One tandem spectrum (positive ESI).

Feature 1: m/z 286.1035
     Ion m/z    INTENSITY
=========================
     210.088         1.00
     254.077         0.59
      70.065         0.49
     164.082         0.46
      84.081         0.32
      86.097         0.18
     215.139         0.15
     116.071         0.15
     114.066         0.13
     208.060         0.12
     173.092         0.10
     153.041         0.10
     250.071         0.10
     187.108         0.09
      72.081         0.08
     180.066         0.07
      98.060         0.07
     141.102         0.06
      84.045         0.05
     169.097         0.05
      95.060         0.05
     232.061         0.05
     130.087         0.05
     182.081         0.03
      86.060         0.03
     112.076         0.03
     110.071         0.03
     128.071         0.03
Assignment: Precursor loses CH4O to 254.077. Ranked ion formulas (unconfirmed): C11H16N3O6+ (88% of fragment height). Top candidate: [M+H]+ of C11H15N3O6. Under C11H16N3O6+: main product ions: 254.077 C10H12N3O5+, 210.088 C9H12N3O3+, 208.060 C10H10NO4+, 187.108 C8H15N2O3+, 180.066 C9H10NO3+, 173.092 C7H13N2O3+, 169.097 C8H13N2O2+, 164.082 C8H10N3O+, 141.102 C7H13N2O+, 130.087 C6H12NO2+, 116.071 C5H10NO2+, 114.066 C4H8N3O+, 98.060 C5H8NO+, 95.060 C5H7N2+, 86.097 C5H12N+, 84.081 C5H10N+, 84.045 C4H6NO+, 72.081 C4H10N+, 70.065 C4H8N+. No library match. tR 30 s.
